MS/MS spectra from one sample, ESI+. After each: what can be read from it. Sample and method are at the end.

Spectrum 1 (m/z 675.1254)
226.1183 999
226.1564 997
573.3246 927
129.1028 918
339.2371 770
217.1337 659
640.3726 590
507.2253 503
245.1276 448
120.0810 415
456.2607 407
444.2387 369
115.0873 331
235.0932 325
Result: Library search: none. No formula scored well. Fragments with one fitting formula: 129.1028 C6H13N2O+, 120.0810 C8H10N+, 115.0873 C5H11N2O+. RT 4.1 min.

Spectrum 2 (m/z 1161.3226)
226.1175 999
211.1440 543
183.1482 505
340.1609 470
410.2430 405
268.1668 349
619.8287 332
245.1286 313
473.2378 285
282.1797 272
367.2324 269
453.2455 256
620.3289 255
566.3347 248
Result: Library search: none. No formula scored well. RT 4.8 min.

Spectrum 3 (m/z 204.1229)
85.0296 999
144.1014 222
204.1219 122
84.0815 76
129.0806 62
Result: Composition C9H18NO4+; not identified further. This scan alone may not settle the call. RT 0.3 min.

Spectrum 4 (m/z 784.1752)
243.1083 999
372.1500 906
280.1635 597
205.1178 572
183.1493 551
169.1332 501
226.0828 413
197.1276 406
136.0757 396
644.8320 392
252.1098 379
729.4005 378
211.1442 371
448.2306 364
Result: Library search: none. No formula scored well. Fragments with one fitting formula: 136.0757 C8H10NO+. RT 4.0 min.

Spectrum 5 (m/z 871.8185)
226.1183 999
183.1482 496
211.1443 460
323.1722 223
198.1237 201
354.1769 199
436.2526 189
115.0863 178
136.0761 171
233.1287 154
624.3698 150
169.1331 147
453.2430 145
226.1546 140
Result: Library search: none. No formula scored well. Fragments with one fitting formula: 136.0761 C8H10NO+, 115.0863 C5H11N2O+. RT 5.0 min.

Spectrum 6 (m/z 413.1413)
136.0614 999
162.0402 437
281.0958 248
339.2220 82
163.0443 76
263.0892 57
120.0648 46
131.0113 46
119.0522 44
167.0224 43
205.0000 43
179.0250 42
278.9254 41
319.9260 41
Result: [M+H]+ of C15H20N6O8, probably N6-Threonylcarbamoyladenosine, CC(O)C(NC(=O)Nc1ncnc2c1ncn2C1OC(CO)C(O)C1O)C(=O)O. Likely class: Purine nucleosides. Confidence 0.76. RT 2.2 min.
Candidates for C15H20N6O8 [M+H]+, with the chance of each: 76% N6-Threonylcarbamoyladenosine, CC(O)C(NC(=O)Nc1ncnc2c1ncn2C1OC(CO)C(O)C1O)C(=O)O; 24% other
Annotated peaks: 120.0648 = C4H10NO3+; 263.0892 = C10H11N6O3+

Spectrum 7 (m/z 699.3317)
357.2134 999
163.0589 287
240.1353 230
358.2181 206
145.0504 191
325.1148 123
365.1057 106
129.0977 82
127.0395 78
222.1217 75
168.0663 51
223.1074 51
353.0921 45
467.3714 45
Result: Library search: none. No formula scored well. Fragments with one fitting formula: 168.0663 C8H10NO3+, 127.0395 C6H7O3+. RT 0.7 min.

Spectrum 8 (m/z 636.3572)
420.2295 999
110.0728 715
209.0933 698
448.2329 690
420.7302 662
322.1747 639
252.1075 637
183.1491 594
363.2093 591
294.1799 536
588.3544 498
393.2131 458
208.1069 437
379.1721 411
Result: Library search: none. No formula scored well. Neutral losses: CH4S to 588.3544. RT 3.4 min.

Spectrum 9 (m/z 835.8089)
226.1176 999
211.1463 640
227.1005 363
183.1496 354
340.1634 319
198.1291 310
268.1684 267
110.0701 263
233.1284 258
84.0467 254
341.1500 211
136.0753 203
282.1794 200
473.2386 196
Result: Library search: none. No formula scored well. RT 4.7 min.

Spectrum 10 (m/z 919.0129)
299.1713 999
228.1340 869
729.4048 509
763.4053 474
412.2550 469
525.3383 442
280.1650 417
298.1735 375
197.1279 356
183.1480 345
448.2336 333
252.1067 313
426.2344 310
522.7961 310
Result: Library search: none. No formula scored well. RT 4.3 min.

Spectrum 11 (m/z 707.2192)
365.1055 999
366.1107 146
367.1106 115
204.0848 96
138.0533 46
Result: Tentative composition C24H44NaO22+. This scan alone may not settle the call. Confidence 0.85. RT 0.8 min.
Annotated peaks: 365.1055 = C12H22NaO11+

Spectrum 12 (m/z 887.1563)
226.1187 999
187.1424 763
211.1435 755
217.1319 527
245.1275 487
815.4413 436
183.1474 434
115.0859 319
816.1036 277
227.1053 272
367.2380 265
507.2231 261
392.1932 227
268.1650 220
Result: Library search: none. No formula scored well. Fragments with one fitting formula: 115.0859 C5H11N2O+. RT 4.8 min.

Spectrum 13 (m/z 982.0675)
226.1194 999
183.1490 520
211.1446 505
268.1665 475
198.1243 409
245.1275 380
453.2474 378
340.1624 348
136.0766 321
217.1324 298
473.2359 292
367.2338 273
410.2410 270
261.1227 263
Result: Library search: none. No formula scored well. Fragments with one fitting formula: 136.0766 C8H10NO+. RT 4.8 min.

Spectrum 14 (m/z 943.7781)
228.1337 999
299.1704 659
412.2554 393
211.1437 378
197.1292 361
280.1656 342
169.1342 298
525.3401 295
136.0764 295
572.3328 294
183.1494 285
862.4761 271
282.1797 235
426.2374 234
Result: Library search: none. No formula scored well. Fragments with one fitting formula: 169.1342 C9H17N2O+, 136.0764 C8H10NO+. RT 4.4 min.

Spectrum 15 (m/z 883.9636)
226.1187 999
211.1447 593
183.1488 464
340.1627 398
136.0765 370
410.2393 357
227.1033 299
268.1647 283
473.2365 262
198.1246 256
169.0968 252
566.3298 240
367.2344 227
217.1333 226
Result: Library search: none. No formula scored well. Fragments with one fitting formula: 136.0765 C8H10NO+. RT 4.7 min.

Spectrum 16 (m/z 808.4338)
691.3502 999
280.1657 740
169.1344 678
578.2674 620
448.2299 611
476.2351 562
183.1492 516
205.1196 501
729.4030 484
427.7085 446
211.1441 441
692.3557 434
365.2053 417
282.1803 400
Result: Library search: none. No formula scored well. Fragments with one fitting formula: 169.1344 C9H17N2O+. RT 3.7 min.

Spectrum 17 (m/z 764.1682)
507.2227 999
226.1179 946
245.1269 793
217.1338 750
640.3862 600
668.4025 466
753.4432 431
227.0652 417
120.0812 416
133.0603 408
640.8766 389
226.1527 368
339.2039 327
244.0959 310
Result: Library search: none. No formula scored well. Fragments with one fitting formula: 120.0812 C8H10N+. RT 4.2 min.

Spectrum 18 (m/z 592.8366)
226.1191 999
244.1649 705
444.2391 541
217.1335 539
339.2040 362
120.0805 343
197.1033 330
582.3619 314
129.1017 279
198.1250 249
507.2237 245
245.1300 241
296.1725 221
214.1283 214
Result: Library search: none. No formula scored well. Fragments with one fitting formula: 120.0805 C8H10N+. RT 4.0 min.

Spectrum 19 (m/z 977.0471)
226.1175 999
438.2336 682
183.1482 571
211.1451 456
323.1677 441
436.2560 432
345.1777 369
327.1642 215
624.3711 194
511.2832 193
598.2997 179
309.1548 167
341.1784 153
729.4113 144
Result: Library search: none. No formula scored well. RT 4.9 min.

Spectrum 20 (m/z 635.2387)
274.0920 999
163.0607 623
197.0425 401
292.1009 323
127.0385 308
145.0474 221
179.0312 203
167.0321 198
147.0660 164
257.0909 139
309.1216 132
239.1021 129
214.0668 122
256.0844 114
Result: Tentative composition C24H43O19+. This scan alone may not settle the call. RT 0.5 min.

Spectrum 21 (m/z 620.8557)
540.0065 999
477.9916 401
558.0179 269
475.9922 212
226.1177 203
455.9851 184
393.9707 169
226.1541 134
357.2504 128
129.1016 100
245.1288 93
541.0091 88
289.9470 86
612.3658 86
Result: Likely inorganic or metal-containing ion. Confidence 0.80. RT 4.2 min.

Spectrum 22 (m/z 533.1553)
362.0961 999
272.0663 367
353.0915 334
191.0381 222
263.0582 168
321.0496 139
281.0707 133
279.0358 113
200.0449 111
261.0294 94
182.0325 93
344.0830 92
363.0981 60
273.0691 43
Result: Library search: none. Formula candidates: C20H29N4O11S+ (95% of fragment height). Neutral losses: C6H12O6 to 353.0915. RT 0.3 min.

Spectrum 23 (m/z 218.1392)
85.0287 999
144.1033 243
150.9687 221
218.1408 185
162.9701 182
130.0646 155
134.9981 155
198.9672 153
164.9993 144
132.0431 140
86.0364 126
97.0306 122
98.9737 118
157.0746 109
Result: Composition C10H20NO4+; not identified further. RT 0.4 min.

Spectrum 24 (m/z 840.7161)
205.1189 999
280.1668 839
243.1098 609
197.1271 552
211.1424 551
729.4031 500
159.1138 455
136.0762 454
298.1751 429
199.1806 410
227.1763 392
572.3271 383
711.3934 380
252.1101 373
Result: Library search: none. No formula scored well. Fragments with one fitting formula: 136.0762 C8H10NO+. RT 4.2 min.

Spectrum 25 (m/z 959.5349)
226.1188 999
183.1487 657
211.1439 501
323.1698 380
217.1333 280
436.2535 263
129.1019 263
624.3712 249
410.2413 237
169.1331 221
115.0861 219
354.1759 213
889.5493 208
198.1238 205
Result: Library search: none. No formula scored well. Fragments with one fitting formula: 115.0861 C5H11N2O+. RT 4.9 min.

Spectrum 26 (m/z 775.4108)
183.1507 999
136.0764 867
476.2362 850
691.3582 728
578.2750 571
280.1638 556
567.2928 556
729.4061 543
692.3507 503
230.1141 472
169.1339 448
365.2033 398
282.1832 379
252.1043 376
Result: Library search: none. No formula scored well. Neutral losses: CH2O2 to 729.4061. Fragments with one fitting formula: 169.1339 C9H17N2O+, 136.0764 C8H10NO+. RT 3.5 min.

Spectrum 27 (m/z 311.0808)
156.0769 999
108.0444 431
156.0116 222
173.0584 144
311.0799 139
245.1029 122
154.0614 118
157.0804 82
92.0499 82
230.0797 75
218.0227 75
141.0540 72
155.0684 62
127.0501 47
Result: [M+H]+ of C12H14N4O4S, probably Sulfadimethoxine, COc1cc(NS(=O)(=O)c2ccc(N)cc2)nc(OC)n1. Likely class: Benzene and substituted derivatives. Confidence 0.78. RT 3.9 min.
Candidates for C12H14N4O4S [M+H]+, with the chance of each: 78% Sulfadimethoxine, COc1cc(NS(=O)(=O)c2ccc(N)cc2)nc(OC)n1; 9% sulphamoprine, COc1cc(OC)nc(NS(=O)(=O)c2ccc(N)cc2)n1; 5% Sulfadoxine, COc1ncnc(NS(=O)(=O)c2ccc(N)cc2)c1OC; 8% other
Annotated peaks: 92.0499 = C6H6N+; 108.0444 = C6H6NO+; 127.0501 = C5H7N2O2+; 141.0540 = C7H9O3+; 154.0614 = C6H8N3O2+; 156.0116 = C6H6NO2S+; 156.0769 = C6H10N3O2+; 173.0584 = C9H7N3O+•; 218.0227 = C6H8N3O4S+ (C6H7N lost); 245.1029 = C12H13N4O2+ (H2O2S lost); 311.0799 = C12H15N4O4S+ (precursor)

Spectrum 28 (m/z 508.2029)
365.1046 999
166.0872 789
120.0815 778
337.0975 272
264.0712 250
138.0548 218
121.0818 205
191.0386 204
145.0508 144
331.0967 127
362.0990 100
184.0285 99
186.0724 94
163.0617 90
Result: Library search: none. No formula scored well. Fragments with one fitting formula: 166.0872 C9H12NO2+, 120.0815 C8H10N+. RT 0.5 min.

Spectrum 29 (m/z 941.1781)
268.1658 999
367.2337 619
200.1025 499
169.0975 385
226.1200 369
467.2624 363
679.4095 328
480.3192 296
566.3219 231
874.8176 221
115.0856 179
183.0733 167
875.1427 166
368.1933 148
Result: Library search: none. No formula scored well. Fragments with one fitting formula: 169.0975 C8H13N2O2+. RT 3.9 min.

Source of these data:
Organism: Homo sapiens
Acquired on: maXis
Material: breast milk
Clinical group: healthy
Method: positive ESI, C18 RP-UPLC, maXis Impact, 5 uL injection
Extract: methanol-water (4:1)
Tags: breast milk, GNPS, SEED CMI
